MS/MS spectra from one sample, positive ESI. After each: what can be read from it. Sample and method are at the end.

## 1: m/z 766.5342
57.0704 14 "C4H9+"
71.0859 35 "C5H11+"
85.1013 24 "C6H13+"
87.0441 26 "C4H7O2+"
89.0598 100 "C4H9O2+"
121.0647 12 "C8H9O+"
133.0859 67 "C6H13O3+"
177.1120 14 "C8H17O4+"
247.2056 18 "C17H27O+"
291.2319 18 "C19H31O2+"
Call: [M+NH4]+ of C39H72O13; a weak lead is CCCCCCCCCc1ccc(OCCOCCOCCOCCOCCOCCOCCOCCOCCOCCOCCOCCO)cc1 or something close to it. Class: Phenol ethers. RT = 6.8 min.
Ranked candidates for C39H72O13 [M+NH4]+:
- CCCCCCCCCc1ccc(OCCOCCOCCOCCOCCOCCOCCOCCOCCOCCOCCOCCO)cc1 (0.34)
- CCCCCCC(C)(C)c1ccc(OCCOCCOCCOCCOCCOCCOCCOCCOCCOCCOCCOCCO)cc1 (0.10)
- CCC(C)CCC(CC)c1ccc(OCCOCCOCCOCCOCCOCCOCCOCCOCCOCCOCCOCCO)cc1 (0.06)
- CCCCC(CCCC)c1ccc(OCCOCCOCCOCCOCCOCCOCCOCCOCCOCCOCCOCCO)cc1 (0.03)
- not listed (0.47)

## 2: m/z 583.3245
57.0704 15 "C4H9+"
71.0858 17 "C5H11+"
81.0701 12 "C6H9+"
85.1014 9 "C6H13+"
95.0856 16 "C7H11+"
97.1012 8 "C7H13+"
98.9842 30 "H4O4P+"
109.1015 8 "C8H13+"
155.0105 100 "C3H8O5P+"
341.3051 56 "C21H41O3+"
Call: Likely the lipid LPI 18:0 (C27H53O12P, [M+H-H2O]+). RT = 6.8 min

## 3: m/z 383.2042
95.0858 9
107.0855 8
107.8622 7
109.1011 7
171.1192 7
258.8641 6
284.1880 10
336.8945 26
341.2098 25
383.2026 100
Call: Ion formula probably C16H27N6O5+. This spectrum alone may not be enough to confirm it. RT = 6.8 min

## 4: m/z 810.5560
57.0705 12 "C4H9+"
71.0858 33 "C5H11+"
85.1012 16 "C6H13+"
87.0442 31 "C4H7O2+"
89.0597 100 "C4H9O2+"
121.0648 14 "C8H9O+"
133.0859 58 "C6H13O3+"
177.1120 17 "C8H17O4+"
247.2054 18 "C17H27O+"
291.2317 21 "C19H31O2+"
Call: [M+NH4]+ of C41H76O14; a weak lead is CCCCCCCCCc1ccc(OCCOCCOCCOCCOCCOCCOCCOCCOCCOCCOCCOCCOCCO)cc1 or something close to it. RT = 6.8 min.
Ranked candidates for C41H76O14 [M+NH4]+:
- CCCCCCCCCc1ccc(OCCOCCOCCOCCOCCOCCOCCOCCOCCOCCOCCOCCOCCO)cc1 (0.23)
- CCCCCCC(C)(C)c1ccc(OCCOCCOCCOCCOCCOCCOCCOCCOCCOCCOCCOCCOCCO)cc1 (0.05)
- CCC(C)CCC(CC)c1ccc(OCCOCCOCCOCCOCCOCCOCCOCCOCCOCCOCCOCCOCCO)cc1 (0.05)
- CCCCCC(C)(CC)c1ccc(OCCOCCOCCOCCOCCOCCOCCOCCOCCOCCOCCOCCOCCO)cc1 (0.03)
- not listed (0.64)

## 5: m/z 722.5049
57.0703 14 "C4H9+"
71.0858 33 "C5H11+"
85.1012 22 "C6H13+"
87.0442 23 "C4H7O2+"
89.0598 100 "C4H9O2+"
121.0647 10 "C8H9O+"
133.0858 58 "C6H13O3+"
177.1122 17 "C8H17O4+"
247.2054 19 "C17H27O+"
291.2314 22 "C19H31O2+"
Call: [M+NH4]+ of C37H68O12; a weak lead is CCCCCCCCCc1ccc(OCCOCCOCCOCCOCCOCCOCCOCCOCCOCCOCCO)cc1 or something close to it. Class: Phenol ethers. RT = 6.8 min.
Ranked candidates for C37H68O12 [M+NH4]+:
- CCCCCCCCCc1ccc(OCCOCCOCCOCCOCCOCCOCCOCCOCCOCCOCCO)cc1 (0.37)
- CCCCCCC(C)(C)c1ccc(OCCOCCOCCOCCOCCOCCOCCOCCOCCOCCOCCO)cc1 (0.11)
- CCC(C)CCC(CC)c1ccc(OCCOCCOCCOCCOCCOCCOCCOCCOCCOCCOCCO)cc1 (0.06)
- not listed (0.46)

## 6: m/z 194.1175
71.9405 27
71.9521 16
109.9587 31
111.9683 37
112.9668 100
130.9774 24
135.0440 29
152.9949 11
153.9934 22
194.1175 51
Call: Composition C11H16NO2+; not identified further. This scan alone may not settle the call. Much of the strong signal is not assigned to this ion. RT = 6.8 min

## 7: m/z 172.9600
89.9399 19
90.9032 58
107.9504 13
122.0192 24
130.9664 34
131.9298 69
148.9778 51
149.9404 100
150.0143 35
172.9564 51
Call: Reads as inorganic or metal-containing ion. RT = 6.8 min

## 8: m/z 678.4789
57.0703 12 "C4H9+"
71.0858 38 "C5H11+"
85.1013 20 "C6H13+"
87.0442 22 "C4H7O2+"
89.0597 100 "C4H9O2+"
121.0648 14 "C8H9O+"
133.0859 61 "C6H13O3+"
177.1123 11 "C8H17O4+"
247.2058 21 "C17H27O+"
291.2313 22 "C19H31O2+"
Call: [M+NH4]+ of C35H64O11; a weak lead is CCCCCCCCCc1ccc(OCCOCCOCCOCCOCCOCCOCCOCCOCCOCCO)cc1 or something close to it. RT = 6.9 min.
Ranked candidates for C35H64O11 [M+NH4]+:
- CCCCCCCCCc1ccc(OCCOCCOCCOCCOCCOCCOCCOCCOCCOCCO)cc1 (0.18)
- CCCCCCC(C)(C)c1ccc(OCCOCCOCCOCCOCCOCCOCCOCCOCCOCCO)cc1 (0.14)
- CC(C)CC(C)CC(C)c1ccc(OCCOCCOCCOCCOCCOCCOCCOCCOCCOCCO)cc1 (0.06)
- not listed (0.62)

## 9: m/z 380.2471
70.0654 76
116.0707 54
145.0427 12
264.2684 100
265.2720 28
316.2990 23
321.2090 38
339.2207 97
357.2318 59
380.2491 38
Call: Low-mass fragments fit 116.0707 C5H10NO2+, 70.0654 C4H8N+. Ranked ion formulas (unconfirmed): C18H38NO5S+, score 0.19. RT = 6.9 min

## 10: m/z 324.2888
57.0704 56 "C4H9+"
67.0547 44 "C5H7+"
69.0703 56 "C5H9+"
71.0859 49 "C5H11+"
81.0701 100 "C6H9+"
83.0856 52 "C6H11+"
95.0855 100 "C7H11+"
97.1014 46 "C7H13+"
109.1012 64 "C8H13+"
307.2625 58 "C20H35O2+ (loss of NH3)"
Call: Likely formula C20H34O2 ([M+NH4]+, ion C20H38NO2+). RT = 6.9 min

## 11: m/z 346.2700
67.0545 14 "C5H7+"
71.0494 10 "C4H7O+"
81.0337 9 "C5H5O+"
81.0700 15 "C6H9+"
85.0647 9 "C5H9O+"
93.0699 9 "C7H9+"
95.0856 14 "C7H11+"
109.1012 5 "C8H13+"
283.1590 5
346.2719 100 "C20H37NNaO2+ (precursor)"
Call: Ion formula probably C20H37NNaO2+. Another ion of the same compound would help confirm this. RT = 6.9 min

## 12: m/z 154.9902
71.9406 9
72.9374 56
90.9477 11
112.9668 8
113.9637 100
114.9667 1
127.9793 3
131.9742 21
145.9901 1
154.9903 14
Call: Reads as inorganic or metal-containing ion. RT = 6.9 min

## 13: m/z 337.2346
81.0700 9 "C6H9+"
84.9599 3
95.0854 9 "C7H11+"
125.0208 77 "C4H6NaO3+"
137.0573 100 "C6H10NaO2+"
249.1822 67 "C14H26NaO2+ (loss of C4H8O2)"
263.1974 4 "C15H28NaO2+ (loss of C3H6O2)"
297.2236 10
319.2257 21 "C18H32NaO3+ (loss of H2O)"
337.2346 65 "C18H34NaO4+ (precursor)"
Call: Likely formula C18H34O4 ([M+Na]+, ion C18H34NaO4+). This scan alone may not settle the call. RT = 6.9 min

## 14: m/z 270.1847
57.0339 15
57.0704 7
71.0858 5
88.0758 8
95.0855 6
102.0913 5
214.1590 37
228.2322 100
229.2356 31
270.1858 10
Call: Composition C18H24NO+; not identified further. This scan alone may not settle the call. Much of the strong signal is not assigned to this ion. RT = 6.9 min

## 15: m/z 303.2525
57.0704 97 "C4H9+"
67.0546 33 "C5H7+"
69.0702 67 "C5H9+"
71.0859 100 "C5H11+"
81.0701 53 "C6H9+"
85.1013 57 "C6H13+"
95.0855 87 "C7H11+"
109.1012 43 "C8H13+"
139.1117 44 "C9H15O+"
285.2434 63 "C17H33O3+ (loss of H2O)"
Call: Likely formula C17H34O4 ([M+H]+, ion C17H35O4+). Class: Glycerolipids. RT = 6.9 min

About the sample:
Organism: Mus musculus
Instrument: Q Exactive
Preparation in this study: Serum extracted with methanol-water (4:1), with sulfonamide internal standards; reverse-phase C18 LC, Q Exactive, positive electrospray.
This injection: extract: methanol-water (4:1); material: serum; method: C18 reverse phase, positive mode, Q Exactive; strain: C57BL/6N; treatment: sleep deprivation
Data set: ONR Primary - plasma
Keywords: sleep, GNPS, plasma, metabolomics
MassIVE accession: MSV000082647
